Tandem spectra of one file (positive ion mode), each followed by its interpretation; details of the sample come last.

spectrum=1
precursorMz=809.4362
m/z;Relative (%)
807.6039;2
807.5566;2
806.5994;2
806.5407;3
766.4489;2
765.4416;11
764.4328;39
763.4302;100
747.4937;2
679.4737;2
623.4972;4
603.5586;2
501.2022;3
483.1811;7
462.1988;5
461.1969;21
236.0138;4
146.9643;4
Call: Neutral losses: CO2 to 765.4416, CH2O2 to 763.4302. It comes off at 8.9 min.

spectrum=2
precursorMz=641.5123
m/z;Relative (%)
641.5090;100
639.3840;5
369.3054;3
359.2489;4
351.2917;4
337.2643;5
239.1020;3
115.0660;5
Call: Ion formula probably C39H70NaO5+. This scan alone may not settle the call. It comes off at 8.8 min.

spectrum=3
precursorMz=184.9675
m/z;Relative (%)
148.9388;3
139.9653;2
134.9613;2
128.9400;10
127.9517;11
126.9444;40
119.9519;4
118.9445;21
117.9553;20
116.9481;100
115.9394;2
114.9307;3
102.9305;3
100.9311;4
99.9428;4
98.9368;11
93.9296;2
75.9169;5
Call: Reads as inorganic or metal-containing ion. Confidence 0.80. It comes off at 9.4 min.

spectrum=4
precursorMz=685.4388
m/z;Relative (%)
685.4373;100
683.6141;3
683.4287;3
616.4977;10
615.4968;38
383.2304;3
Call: Ion formula probably C42H63NaO4P+. Another ion of the same compound would help confirm this. It comes off at 8.7 min.

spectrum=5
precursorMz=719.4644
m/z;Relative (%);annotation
719.4628;40;C39H69NaO8P+ (precursor)
663.4534;8;
623.4941;11;
622.4876;45;
621.4852;100;C39H66NaO4+ loss of H3PO4
608.3950;6;
607.3906;14;
601.5109;7;
600.5068;29;
599.5016;63;C37H68NaO4+ loss of C2HO4P
552.3264;5;
551.3275;17;
495.2631;13;
460.3604;8;
457.2278;6;
439.2147;9;
263.2239;8;
120.9426;22;
Call: Ion formula probably C39H69NaO8P+. Confidence 0.51. It comes off at 8.5 min.

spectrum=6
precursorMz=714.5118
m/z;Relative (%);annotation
622.4890;7;
621.4853;100;C34H70O7P+ loss of C5H3NO
601.5140;4;
600.5050;13;
599.5026;94;
457.2329;7;C23H38O7P+
439.2152;6;
337.2654;6;
263.2248;9;
245.2132;4;
193.1416;3;
133.0789;4;
123.0942;5;
120.9423;15;
109.0763;5;
95.0608;4;
93.0447;3;
81.0404;4;
Call: Ion formula probably C39H73NO8P+. Another ion of the same compound would help confirm this. Confidence 0.77. It comes off at 8.6 min.

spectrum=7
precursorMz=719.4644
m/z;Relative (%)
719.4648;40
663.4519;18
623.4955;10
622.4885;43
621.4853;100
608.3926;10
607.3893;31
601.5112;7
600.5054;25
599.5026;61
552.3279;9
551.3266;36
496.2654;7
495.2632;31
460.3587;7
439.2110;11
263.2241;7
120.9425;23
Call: Ion formula probably C39H69NaO8P+. It comes off at 8.5 min.

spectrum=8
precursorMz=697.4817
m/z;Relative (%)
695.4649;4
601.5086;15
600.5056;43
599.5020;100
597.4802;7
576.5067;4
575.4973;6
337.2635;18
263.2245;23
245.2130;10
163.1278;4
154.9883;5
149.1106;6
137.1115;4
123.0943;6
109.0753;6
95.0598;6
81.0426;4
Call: C39H70O8P+; most likely C39H69O8P as [M+H]+. No structure assigned. It comes off at 8.6 min.

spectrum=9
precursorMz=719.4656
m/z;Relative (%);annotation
719.4630;41;C39H69NaO8P+ (precursor)
623.4946;10;
622.4888;40;
621.4860;100;C39H66NaO4+ loss of H3PO4
601.5139;8;
600.5054;28;
599.5026;66;C37H68NaO4+ loss of C2HO4P
498.3736;3;
460.3574;13;
457.2267;6;
439.2165;6;
263.2229;8;C14H31O4+
236.1343;4;
123.0939;4;
120.9430;21;
109.0765;4;
95.0590;7;
81.0423;4;
Call: Tentatively the lipid PA 36:4 (C39H69O8P, [M+Na]+). Confidence 0.51. It comes off at 9.1 min.

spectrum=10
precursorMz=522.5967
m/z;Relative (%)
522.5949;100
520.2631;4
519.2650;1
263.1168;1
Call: Ion formula probably C36H76N+. It comes off at 8.8 min.

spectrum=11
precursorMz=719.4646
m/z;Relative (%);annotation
719.4637;45;C39H69NaO8P+ (precursor)
717.4502;3;
623.4913;10;
622.4885;46;
621.4849;100;C39H66NaO4+ loss of H3PO4
601.5123;7;
600.5056;31;
599.5027;60;C37H68NaO4+ loss of C2HO4P
498.3783;3;
460.3589;8;
457.2274;5;
439.2183;6;
263.2244;9;
236.1347;3;
123.0944;3;
120.9426;24;
95.0597;5;
81.0427;5;
Call: Tentatively the lipid PA 36:4 (C39H69O8P, [M+Na]+). Confidence 0.51. It comes off at 9.1 min.

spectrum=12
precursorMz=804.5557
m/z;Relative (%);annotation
804.5524;80;C44H80NNaO8P+ (precursor)
764.4304;13;
763.4274;60;
747.4877;11;
746.4830;29;
745.4807;59;C41H71NaO8P+ loss of C3H9N
742.4520;7;
717.4465;19;C39H67NaO8P+ loss of C5H13N
624.4994;7;
623.5049;12;C41H67O4+ loss of C3H13NNaO4P
622.4898;31;
621.4882;73;
601.5220;8;
600.5059;15;C33H72NNaO4P+
599.5038;27;
461.2010;18;
146.9604;100;
86.0685;10;
Call: Tentatively the lipid PC 36:4 (C44H80NO8P, [M+Na]+). Confidence 0.65. It comes off at 9.2 min.

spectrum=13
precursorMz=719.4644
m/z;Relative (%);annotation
719.4642;47;C39H69NaO8P+ (precursor)
623.4910;12;
622.4882;44;
621.4851;100;C39H66NaO4+ loss of H3PO4
601.5107;7;
600.5070;27;
599.5024;62;C37H68NaO4+ loss of C2HO4P
498.3793;3;
460.3600;10;
457.2282;7;
439.2175;6;
263.2232;8;
236.1352;3;
135.0956;4;
123.0929;4;
120.9430;23;
109.0766;4;
95.0598;6;
Call: Tentatively the lipid PA 36:4 (C39H69O8P, [M+Na]+). Confidence 0.51. It comes off at 9.1 min.

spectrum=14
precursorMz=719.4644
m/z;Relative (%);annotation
719.4635;37;C39H69NaO8P+ (precursor)
717.4468;4;
663.4548;5;
623.4940;12;
622.4880;38;
621.4854;100;C39H66NaO4+ loss of H3PO4
607.3926;8;
601.5105;8;
600.5051;26;
599.5018;60;C37H68NaO4+ loss of C2HO4P
551.3257;7;
495.2652;7;
460.3614;7;
457.2291;5;
439.2128;7;
263.2244;8;
120.9428;19;
95.0592;4;
Call: Tentatively the lipid PA 36:4 (C39H69O8P, [M+Na]+). Confidence 0.50. It comes off at 8.4 min.

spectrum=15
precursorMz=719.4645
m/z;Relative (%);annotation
719.4630;37;C39H69NaO8P+ (precursor)
717.4454;7;
623.4925;15;
622.4877;39;
621.4857;100;C39H66NaO4+ loss of H3PO4
619.4685;6;
601.5132;9;
600.5073;26;
599.5029;60;C37H68NaO4+ loss of C2HO4P
551.3260;5;
495.2617;5;
460.3577;16;
457.2289;6;
439.2159;6;
263.2249;10;
123.0947;5;
120.9427;29;
109.0758;5;
Call: Ion formula probably C39H69NaO8P+. Confidence 0.51. It comes off at 8.4 min.

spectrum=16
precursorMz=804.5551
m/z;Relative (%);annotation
804.5555;91;C44H80NNaO8P+ (precursor)
763.4304;31;
747.4864;21;
746.4844;23;C41H72NaO8P+•
745.4843;62;
717.4467;18;C39H67NaO8P+ loss of C5H13N
625.5177;8;
623.4992;17;
622.4915;47;C35H70NNaO4P+ loss of C9H10O4
621.4847;83;
601.5156;8;C37H70NaO4+
600.5049;14;
599.5022;24;
465.2375;8;
207.9834;8;
184.0555;10;
146.9609;100;
86.0698;15;
Call: Tentatively the lipid PC 36:4 (C44H80NO8P, [M+Na]+). Confidence 0.66. It comes off at 9.3 min.

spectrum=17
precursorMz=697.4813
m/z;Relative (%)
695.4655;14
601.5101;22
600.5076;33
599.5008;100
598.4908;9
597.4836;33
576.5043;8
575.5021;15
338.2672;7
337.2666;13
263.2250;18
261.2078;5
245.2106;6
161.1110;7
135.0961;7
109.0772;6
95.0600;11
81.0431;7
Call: C39H70O8P+; most likely C39H69O8P as [M+H]+. No structure assigned. It comes off at 8.4 min.

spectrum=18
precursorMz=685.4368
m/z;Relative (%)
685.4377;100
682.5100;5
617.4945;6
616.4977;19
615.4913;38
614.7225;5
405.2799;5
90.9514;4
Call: Ion formula probably C42H63NaO4P+. Another ion of the same compound would help confirm this. It comes off at 8.7 min.

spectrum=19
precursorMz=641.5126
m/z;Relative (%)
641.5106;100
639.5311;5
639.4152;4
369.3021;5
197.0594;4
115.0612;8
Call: Ion formula probably C39H70NaO5+. This scan alone may not settle the call. It comes off at 8.8 min.

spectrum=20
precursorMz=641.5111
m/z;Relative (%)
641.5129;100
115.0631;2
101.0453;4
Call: Ion formula probably C39H70NaO5+. This scan alone may not settle the call. It comes off at 8.7 min.

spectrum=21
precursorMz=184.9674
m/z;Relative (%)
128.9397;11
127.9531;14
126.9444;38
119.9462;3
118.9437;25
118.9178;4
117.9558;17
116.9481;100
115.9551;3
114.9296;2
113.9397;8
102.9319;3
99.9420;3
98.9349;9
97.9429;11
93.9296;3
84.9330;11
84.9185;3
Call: Reads as inorganic or metal-containing ion. Confidence 0.80. It comes off at 9.4 min.

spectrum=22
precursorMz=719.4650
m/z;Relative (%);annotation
719.4648;44;C39H69NaO8P+ (precursor)
717.4425;3;
623.4911;11;
622.4890;43;
621.4857;100;C39H66NaO4+ loss of H3PO4
601.5132;8;
600.5056;27;
599.5042;67;C37H68NaO4+ loss of C2HO4P
498.3760;4;
460.3598;9;
457.2278;5;
439.2157;7;
263.2232;10;
236.1340;3;
123.0937;3;
120.9424;25;
109.0766;3;
95.0596;6;
Call: Tentatively the lipid PA 36:4 (C39H69O8P, [M+Na]+). Confidence 0.51. It comes off at 9.0 min.

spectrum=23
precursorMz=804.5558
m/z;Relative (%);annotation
804.5555;84;C44H80NNaO8P+ (precursor)
763.4282;52;
747.4906;19;C41H73NaO8P+ loss of C3H7N
746.4843;25;
745.4810;56;C41H71NaO8P+ loss of C3H9N
718.4498;14;
717.4456;27;C39H67NaO8P+ loss of C5H13N
625.5150;9;
623.4959;19;
622.4886;36;
621.4860;86;
600.5056;15;
599.5040;29;
461.1995;13;
207.9822;9;
184.0553;11;
146.9604;100;
86.0692;11;
Call: Tentatively the lipid PC 36:4 (C44H80NO8P, [M+Na]+). This scan alone may not settle the call. Confidence 0.62. It comes off at 9.3 min.

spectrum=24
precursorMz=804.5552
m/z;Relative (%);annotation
804.5540;68;C44H80NNaO8P+ (precursor)
765.4354;23;
764.4346;27;
763.4270;100;
747.4918;15;C41H73NaO8P+ loss of C3H7N
746.4789;22;
745.4788;54;C41H71NaO8P+ loss of C3H9N
742.4591;7;
717.4476;6;C39H67NaO8P+ loss of C5H13N
623.4956;18;
622.4857;31;
621.4867;74;
601.5199;8;
600.4997;14;C38H66NO4+
599.5025;24;
465.2379;9;
461.1992;18;
146.9600;61;
Call: Ion formula probably C44H80NNaO8P+. Confidence 0.78. It comes off at 9.1 min.

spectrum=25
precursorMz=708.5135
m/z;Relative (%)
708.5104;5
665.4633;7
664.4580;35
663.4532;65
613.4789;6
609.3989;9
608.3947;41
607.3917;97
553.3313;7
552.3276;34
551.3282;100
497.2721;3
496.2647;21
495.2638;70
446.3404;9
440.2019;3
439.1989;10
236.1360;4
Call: Neutral losses: C2H7N to 663.4532. Candidate ion formulas, none certain: C37H76NO7P2+, score 0.08. It comes off at 8.4 min.

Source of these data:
Organism or sample type: Cantharellus subalbidus
Mass spectrometer: impact HD
Run details: material: mushroom fruiting body tissue; setting: wild collected, mushroom festival, rural; extract: methanol
Data set: Mount Pisgah Mushrooms 2019 Samples
Tags: Mushrooms, Mount Pisgah
Repository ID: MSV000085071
